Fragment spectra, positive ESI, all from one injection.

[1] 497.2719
70.0646 27.1 [C4H8N+]
86.0958 4.8 [C5H12N+]
127.0870 8.8 [C6H11N2O+]
155.0817 24.7 [C7H11N2O2+]
213.0880 3.0
230.1137 100.0 [C9H16N3O4+]
231.1167 8.8
240.1708 4.6 [C12H22N3O2+]
268.1664 2.4
What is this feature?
Tentatively CCC(C)C(NC(=O)C1CCCN1C(=O)CN)C(=O)N1CCCC1C(=O)NC(CC(N)=O)C(=O)O or a related isomer (C22H36N6O7, [M+H]+). Estimated probability 0.52. RT = 6.8 min.
Chance of each structure for C22H36N6O7 [M+H]+: CCC(C)C(NC(=O)C1CCCN1C(=O)CN)C(=O)N1CCCC1C(=O)NC(CC(N)=O)C(=O)O (20%) | CC(C)CC(NC(=O)C1CCCN1C(=O)CN)C(=O)N1CCCC1C(=O)NC(CC(N)=O)C(=O)O (in silico) (6%) | something else (74%)

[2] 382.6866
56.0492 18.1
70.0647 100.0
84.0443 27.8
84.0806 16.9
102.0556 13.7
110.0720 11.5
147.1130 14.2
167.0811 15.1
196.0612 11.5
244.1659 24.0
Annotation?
Small ions: 147.1130 C6H15N2O2+, 102.0556 C4H8NO2+, 84.0806 C5H10N+, 84.0443 C4H6NO+, 70.0647 C4H8N+, 56.0492 C3H6N+. RT = 6.8 min

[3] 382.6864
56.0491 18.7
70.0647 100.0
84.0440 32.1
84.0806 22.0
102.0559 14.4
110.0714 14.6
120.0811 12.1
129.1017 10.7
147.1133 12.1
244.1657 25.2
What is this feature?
Small ions: 147.1133 C6H15N2O2+, 120.0811 C8H10N+, 110.0714 C5H8N3+, 84.0806 C5H10N+, 84.0440 C4H6NO+, 70.0647 C4H8N+, 56.0491 C3H6N+. RT = 6.8 min

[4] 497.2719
70.0646 31.8 [C4H8N+]
86.0960 4.6 [C5H12N+]
127.0871 11.4 [C6H11N2O+]
133.0609 2.7
155.0817 32.8 [C7H11N2O2+]
213.0867 3.7
230.1140 100.0 [C9H16N3O4+]
231.1167 12.8
240.1711 6.0 [C12H22N3O2+]
268.1664 4.6 [C13H22N3O3+]
What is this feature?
Tentatively CCC(C)C(NC(=O)C1CCCN1C(=O)CN)C(=O)N1CCCC1C(=O)NC(CC(N)=O)C(=O)O or a related isomer (C22H36N6O7, [M+H]+). Estimated probability 0.52. RT = 6.8 min.
Chance of each structure for C22H36N6O7 [M+H]+: CCC(C)C(NC(=O)C1CCCN1C(=O)CN)C(=O)N1CCCC1C(=O)NC(CC(N)=O)C(=O)O (20%) | CC(C)CC(NC(=O)C1CCCN1C(=O)CN)C(=O)N1CCCC1C(=O)NC(CC(N)=O)C(=O)O (in silico) (6%) | something else (74%)

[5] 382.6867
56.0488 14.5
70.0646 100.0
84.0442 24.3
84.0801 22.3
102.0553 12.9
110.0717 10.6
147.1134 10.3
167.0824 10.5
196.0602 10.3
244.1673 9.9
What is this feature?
Small ions: 167.0824 C8H11N2O2+, 147.1134 C6H15N2O2+, 110.0717 C5H8N3+, 102.0553 C4H8NO2+, 84.0442 C4H6NO+, 70.0646 C4H8N+. RT = 6.8 min

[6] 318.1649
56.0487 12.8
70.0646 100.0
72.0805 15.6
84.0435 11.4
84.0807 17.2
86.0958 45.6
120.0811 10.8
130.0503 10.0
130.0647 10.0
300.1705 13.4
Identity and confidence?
Small ions: 130.0503 C5H8NO3+, 120.0811 C8H10N+, 84.0807 C5H10N+, 72.0805 C4H10N+, 70.0646 C4H8N+. RT = 6.8 min

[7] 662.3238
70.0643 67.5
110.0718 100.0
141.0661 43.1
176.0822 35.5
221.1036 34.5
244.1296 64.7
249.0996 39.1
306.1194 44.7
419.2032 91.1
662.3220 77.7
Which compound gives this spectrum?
Small ions: 141.0661 C6H9N2O2+, 110.0718 C5H8N3+. RT = 6.8 min

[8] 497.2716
70.0647 33.2 [C4H8N+]
86.0964 5.2 [C5H12N+]
127.0866 12.0 [C6H11N2O+]
133.0612 2.8
155.0818 31.2 [C7H11N2O2+]
213.0873 4.4 [C9H13N2O4+]
230.1139 100.0 [C9H16N3O4+]
231.1172 12.3
240.1709 5.6 [C12H22N3O2+]
268.1656 3.3
Identity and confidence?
Tentatively CCC(C)C(NC(=O)C1CCCN1C(=O)CN)C(=O)N1CCCC1C(=O)NC(CC(N)=O)C(=O)O or a related isomer (C22H36N6O7, [M+H]+). Estimated probability 0.52. RT = 6.8 min.
Chance of each structure for C22H36N6O7 [M+H]+: CCC(C)C(NC(=O)C1CCCN1C(=O)CN)C(=O)N1CCCC1C(=O)NC(CC(N)=O)C(=O)O (20%) | CC(C)CC(NC(=O)C1CCCN1C(=O)CN)C(=O)N1CCCC1C(=O)NC(CC(N)=O)C(=O)O (in silico) (6%) | something else (74%)

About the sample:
Organism: Pseudomonas aeruginosa
Instrument: timsTOF Pro
Medium: LB medium
Material: bacterial cell pellet
Extract: methanol
Time: grown to OD600 about 2
Method: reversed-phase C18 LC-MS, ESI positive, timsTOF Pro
Strain: isolate MHH17704
Dataset: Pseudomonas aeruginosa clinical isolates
Keywords: Pseudomonas aeruginosa
